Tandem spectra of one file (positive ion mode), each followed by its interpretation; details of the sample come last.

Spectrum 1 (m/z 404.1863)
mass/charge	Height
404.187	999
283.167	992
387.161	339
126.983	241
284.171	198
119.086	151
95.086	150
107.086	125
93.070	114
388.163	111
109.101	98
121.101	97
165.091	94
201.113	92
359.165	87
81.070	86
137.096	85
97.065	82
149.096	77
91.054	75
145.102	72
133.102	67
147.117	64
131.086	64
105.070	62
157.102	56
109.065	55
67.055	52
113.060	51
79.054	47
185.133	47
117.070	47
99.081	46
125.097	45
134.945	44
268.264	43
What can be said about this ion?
Likely formula C20H31NO4S ([M+Na]+, ion C20H31NNaO4S+). This ion alone may not settle the call. Estimated probability 0.71. Observed at 4.2 min.
Peaks:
67.055 = C5H7+
79.054 = C6H7+
81.070 = C6H9+
91.054 = C7H7+
93.070 = C7H9+
95.086 = C7H11+
97.065 = C6H9O+
99.081 = C6H11O+
105.070 = C8H9+
107.086 = C8H11+
109.065 = C7H9O+
109.101 = C8H13+
113.060 = C6H9O2+
117.070 = C9H9+
119.086 = C9H11+
121.101 = C9H13+
125.097 = C8H13O+
126.983 = C3H4NaO2S+
131.086 = C10H11+
133.102 = C10H13+
137.096 = C9H13O+
145.102 = C11H13+
147.117 = C11H15+
149.096 = C10H13O+
157.102 = C12H13+
165.091 = C10H13O2+
185.133 = C14H17+
201.113 = C10H17O4+
283.167 = C17H24NaO2+
359.165 = C19H28NaO3S+ (CH3NO lost)
387.161 = C20H28NaO4S+ (NH3 lost)
404.187 = C20H31NNaO4S+ precursor

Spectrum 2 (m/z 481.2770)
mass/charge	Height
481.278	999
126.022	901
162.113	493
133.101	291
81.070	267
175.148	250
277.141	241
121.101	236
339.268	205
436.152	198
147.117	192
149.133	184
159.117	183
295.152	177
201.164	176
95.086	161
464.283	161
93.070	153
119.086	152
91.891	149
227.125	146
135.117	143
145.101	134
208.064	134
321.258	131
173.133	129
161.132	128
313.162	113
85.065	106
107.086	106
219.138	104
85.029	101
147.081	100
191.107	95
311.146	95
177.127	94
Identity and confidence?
Small ions: 173.133 C13H17+, 162.113 C7H16NO3+, 161.132 C12H17+, 159.117 C12H15+, 149.133 C11H17+, 147.117 C11H15+, 145.101 C11H13+, 135.117 C10H15+, 133.101 C10H13+, 121.101 C9H13+, 119.086 C9H11+, 107.086 C8H11+, 95.086 C7H11+, 93.070 C7H9+, 85.065 C5H9O+, 85.029 C4H5O2+, 81.070 C6H9+. No formula scored well. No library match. Observed at 4.3 min.

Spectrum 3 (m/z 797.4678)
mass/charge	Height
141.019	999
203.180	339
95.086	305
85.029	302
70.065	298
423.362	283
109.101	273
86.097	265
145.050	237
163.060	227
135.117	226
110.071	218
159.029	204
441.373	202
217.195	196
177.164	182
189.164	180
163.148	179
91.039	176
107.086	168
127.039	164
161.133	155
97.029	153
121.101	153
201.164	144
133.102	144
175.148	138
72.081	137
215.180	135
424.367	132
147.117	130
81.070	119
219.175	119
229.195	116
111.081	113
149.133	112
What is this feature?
Small ions: 163.148 C12H19+, 163.060 C6H11O5+, 161.133 C12H17+, 159.029 C6H7O5+, 149.133 C11H17+, 147.117 C11H15+, 145.050 C6H9O4+, 141.019 C6H5O4+, 135.117 C10H15+, 133.102 C10H13+, 127.039 C6H7O3+, 121.101 C9H13+, 111.081 C7H11O+, 110.071 C5H8N3+, 109.101 C8H13+, 107.086 C8H11+, 97.029 C5H5O2+, 95.086 C7H11+, 91.039 C3H7O3+, 86.097 C5H12N+, 85.029 C4H5O2+, 81.070 C6H9+, 72.081 C4H10N+, 70.065 C4H8N+. No formula scored well. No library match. Observed at 4.4 min.

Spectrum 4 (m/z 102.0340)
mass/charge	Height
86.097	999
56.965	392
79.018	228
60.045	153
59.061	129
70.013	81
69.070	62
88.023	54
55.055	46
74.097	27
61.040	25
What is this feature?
No formula scored well. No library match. Observed at 4.4 min.

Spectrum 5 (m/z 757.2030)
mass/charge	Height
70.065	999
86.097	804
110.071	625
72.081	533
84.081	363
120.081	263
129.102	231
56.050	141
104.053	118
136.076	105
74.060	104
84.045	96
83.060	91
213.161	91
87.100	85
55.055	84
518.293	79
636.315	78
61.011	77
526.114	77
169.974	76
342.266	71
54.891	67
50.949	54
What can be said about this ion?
Small ions: 136.076 C8H10NO+, 129.102 C6H13N2O+, 120.081 C8H10N+, 110.071 C5H8N3+, 86.097 C5H12N+, 84.081 C5H10N+, 84.045 C4H6NO+, 83.060 C4H7N2+, 74.060 C3H8NO+, 72.081 C4H10N+, 70.065 C4H8N+, 56.050 C3H6N+, 55.055 C4H7+. No formula scored well. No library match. Observed at 4.4 min.

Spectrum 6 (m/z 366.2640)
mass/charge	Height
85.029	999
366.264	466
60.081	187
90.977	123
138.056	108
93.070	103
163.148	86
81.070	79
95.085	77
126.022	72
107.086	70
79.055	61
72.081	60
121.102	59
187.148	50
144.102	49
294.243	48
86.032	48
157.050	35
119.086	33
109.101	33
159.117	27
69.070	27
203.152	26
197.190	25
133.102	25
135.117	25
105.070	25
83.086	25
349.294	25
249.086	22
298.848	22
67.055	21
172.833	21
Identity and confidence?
A weak lead: CAR 14:3, C21H35NO4, [M+H]+. Estimated probability 0.66. Observed at 4.4 min.
Peaks:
60.081 = C3H10N+
72.081 = C4H10N+
79.055 = C6H7+
81.070 = C6H9+
85.029 = C4H5O2+
93.070 = C7H9+
95.085 = C7H11+
107.086 = C8H11+
121.102 = C9H13+
138.056 = C7H8NO2+
144.102 = C7H14NO2+
163.148 = C12H19+
187.148 = C14H19+
294.243 = C18H32NO2+ (C3H4O2 lost)
366.264 = C21H36NO4+ precursor

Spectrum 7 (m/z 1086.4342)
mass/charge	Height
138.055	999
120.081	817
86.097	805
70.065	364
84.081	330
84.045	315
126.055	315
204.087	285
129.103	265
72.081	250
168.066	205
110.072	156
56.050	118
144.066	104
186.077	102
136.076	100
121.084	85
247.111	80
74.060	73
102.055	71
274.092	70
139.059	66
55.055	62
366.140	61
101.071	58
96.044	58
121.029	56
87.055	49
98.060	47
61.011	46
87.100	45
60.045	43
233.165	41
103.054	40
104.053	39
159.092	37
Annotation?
Small ions: 168.066 C8H10NO3+, 144.066 C6H10NO3+, 138.055 C7H8NO2+, 136.076 C8H10NO+, 129.103 C6H13N2O+, 126.055 C6H8NO2+, 120.081 C8H10N+, 110.072 C5H8N3+, 102.055 C4H8NO2+, 101.071 C4H9N2O+, 96.044 C5H6NO+, 86.097 C5H12N+, 84.081 C5H10N+, 84.045 C4H6NO+, 74.060 C3H8NO+, 72.081 C4H10N+, 70.065 C4H8N+, 56.050 C3H6N+, 55.055 C4H7+. No formula scored well. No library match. Observed at 4.5 min.

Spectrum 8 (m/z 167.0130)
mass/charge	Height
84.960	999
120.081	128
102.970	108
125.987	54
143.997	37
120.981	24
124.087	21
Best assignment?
Likely calcium adduct ion: CaC5H7N2O2+. Estimated probability 0.86. Observed at 4.6 min.

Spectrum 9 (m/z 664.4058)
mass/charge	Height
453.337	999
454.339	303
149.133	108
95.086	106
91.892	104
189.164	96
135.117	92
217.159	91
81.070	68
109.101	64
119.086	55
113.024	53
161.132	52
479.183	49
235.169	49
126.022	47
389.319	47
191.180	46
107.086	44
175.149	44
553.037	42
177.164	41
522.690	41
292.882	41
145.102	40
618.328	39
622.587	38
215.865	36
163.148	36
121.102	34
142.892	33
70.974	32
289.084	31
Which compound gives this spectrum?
[M+NH4]+ of C36H54O10; probably CC1(C(=O)O)CCC2(C)CCC3(C)C(=CC(=O)C4C5(C)CCC(OC6OC(C(=O)O)C(O)C(O)C6O)C(C)(C)C5CCC43C)C2C1 or a near isomer. Estimated probability 0.83. Observed at 4.7 min.
Ranked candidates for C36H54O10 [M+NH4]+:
0.39 CC1(C(=O)O)CCC2(C)CCC3(C)C(=CC(=O)C4C5(C)CCC(OC6OC(C(=O)O)C(O)C(O)C6O)C(C)(C)C5CCC43C)C2C1
0.17 CC1(C(=O)O)CCC2(C)CCC3(C)C(=CC(=O)C4C5(C)CCC(OC(=O)C(=O)C(O)C(O)C(O)CO)C(C)(C)C5CCC43C)C2C1
0.08 CC1(C)CCC2(C(=O)O)CCC3(C)C(=CCC4C5(C)CCC(OC(=O)C6OC(O)C(O)C(O)C6O)C(C)(C=O)C5CCC43C)C2C1
0.04 CC1(C(=O)O)CC(=O)C2(C)CCC3(C)C(=CCC4C5(C)CCC(OC6OC(C(=O)O)C(O)C(O)C6O)C(C)(C)C5CCC43C)C2C1
0.32 something else
Peaks:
81.070 = C6H9+
95.086 = C7H11+
107.086 = C8H11+
109.101 = C8H13+
113.024 = C5H5O3+
119.086 = C9H11+
135.117 = C10H15+
149.133 = C11H17+
161.132 = C12H17+
175.149 = C13H19+
177.164 = C13H21+
189.164 = C14H21+
191.180 = C14H23+
217.159 = C15H21O+
235.169 = C15H23O2+
453.337 = C30H45O3+

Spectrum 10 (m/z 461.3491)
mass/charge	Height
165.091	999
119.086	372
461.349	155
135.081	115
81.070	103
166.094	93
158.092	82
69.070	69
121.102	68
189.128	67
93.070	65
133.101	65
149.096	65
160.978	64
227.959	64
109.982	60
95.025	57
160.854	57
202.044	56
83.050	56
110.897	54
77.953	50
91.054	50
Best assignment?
Small ions: 165.091 C10H13O2+, 158.092 C6H12N3O2+, 149.096 C10H13O+, 135.081 C9H11O+, 133.101 C10H13+, 121.102 C9H13+, 119.086 C9H11+, 93.070 C7H9+, 91.054 C7H7+, 81.070 C6H9+, 69.070 C5H9+. Tentative formulas, best first: C26H45N4O3+ (score 0.37, explains 65%). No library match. Observed at 4.9 min.

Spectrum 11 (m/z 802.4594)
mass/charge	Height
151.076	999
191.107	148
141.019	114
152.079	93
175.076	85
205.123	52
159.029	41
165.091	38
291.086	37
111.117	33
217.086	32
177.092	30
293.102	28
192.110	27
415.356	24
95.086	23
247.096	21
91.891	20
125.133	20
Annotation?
Small ions: 151.076 C9H11O2+, 141.019 C6H5O4+. No formula scored well. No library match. Observed at 5.0 min.

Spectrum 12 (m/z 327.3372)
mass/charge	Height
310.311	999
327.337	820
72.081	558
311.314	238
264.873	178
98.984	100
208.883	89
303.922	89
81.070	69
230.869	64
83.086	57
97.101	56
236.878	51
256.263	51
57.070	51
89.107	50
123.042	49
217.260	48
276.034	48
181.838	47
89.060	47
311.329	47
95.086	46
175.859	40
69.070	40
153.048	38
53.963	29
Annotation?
Best ion formula, uncertain: C20H43N2O+. This ion alone may not settle the call. Estimated probability 0.60. Observed at 5.1 min.
Peaks:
57.070 = C4H9+
69.070 = C5H9+
72.081 = C4H10N+
81.070 = C6H9+
83.086 = C6H11+
89.107 = C4H13N2+
95.086 = C7H11+
97.101 = C7H13+
256.263 = C16H34NO+ (C4H9N lost)
310.311 = C20H40NO+ (NH3 lost)
327.337 = C20H43N2O+ precursor

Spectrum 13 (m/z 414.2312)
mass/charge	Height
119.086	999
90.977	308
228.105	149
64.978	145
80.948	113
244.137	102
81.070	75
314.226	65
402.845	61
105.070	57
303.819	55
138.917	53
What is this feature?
Small ions: 119.086 C9H11+, 105.070 C8H9+, 81.070 C6H9+. No formula scored well. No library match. Observed at 5.1 min.

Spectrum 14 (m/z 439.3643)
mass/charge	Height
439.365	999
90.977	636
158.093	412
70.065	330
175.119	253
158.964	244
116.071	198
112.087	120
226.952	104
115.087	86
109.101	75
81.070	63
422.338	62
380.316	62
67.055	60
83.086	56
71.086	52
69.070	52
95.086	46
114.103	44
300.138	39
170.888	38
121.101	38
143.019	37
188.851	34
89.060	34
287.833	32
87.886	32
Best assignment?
Likely formula C24H46N4O3 ([M+H]+, ion C24H47N4O3+). Estimated probability 0.96. Observed at 5.1 min.
Peaks:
67.055 = C5H7+
69.070 = C5H9+
70.065 = C4H8N+
71.086 = C5H11+
81.070 = C6H9+
83.086 = C6H11+
95.086 = C7H11+
109.101 = C8H13+
112.087 = C5H10N3+
114.103 = C5H12N3+
115.087 = C5H11N2O+
116.071 = C5H10NO2+
121.101 = C9H13+
158.093 = C6H12N3O2+
175.119 = C6H15N4O2+
380.316 = C23H42NO3+ (CH5N3 lost)
422.338 = C24H44N3O3+ (NH3 lost)
439.365 = C24H47N4O3+ precursor

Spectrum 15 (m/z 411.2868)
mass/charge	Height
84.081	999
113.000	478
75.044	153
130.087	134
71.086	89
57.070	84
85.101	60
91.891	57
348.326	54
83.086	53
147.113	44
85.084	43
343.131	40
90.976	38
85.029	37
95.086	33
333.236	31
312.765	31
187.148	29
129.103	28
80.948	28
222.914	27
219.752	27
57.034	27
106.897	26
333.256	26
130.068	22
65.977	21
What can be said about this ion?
Small ions: 130.087 C6H12NO2+, 85.101 C6H13+, 84.081 C5H10N+, 83.086 C6H11+, 75.044 C3H7O2+, 71.086 C5H11+, 57.070 C4H9+. No formula scored well. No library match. Observed at 5.2 min.

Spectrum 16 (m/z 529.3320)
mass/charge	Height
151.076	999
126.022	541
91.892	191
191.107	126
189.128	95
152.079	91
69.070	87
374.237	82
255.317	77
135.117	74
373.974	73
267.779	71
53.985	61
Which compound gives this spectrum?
Small ions: 151.076 C9H11O2+, 135.117 C10H15+, 69.070 C5H9+. No formula scored well. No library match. Observed at 5.3 min.

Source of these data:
Source: Homo sapiens
Acquired on: Q Exactive
Study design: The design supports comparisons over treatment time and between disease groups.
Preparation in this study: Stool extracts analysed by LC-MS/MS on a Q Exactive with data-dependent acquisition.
Sample metadata: clinical group: Crohn's disease; time: week 1; material: feces
Study: Untargeted Metabolomics Samples UCSD
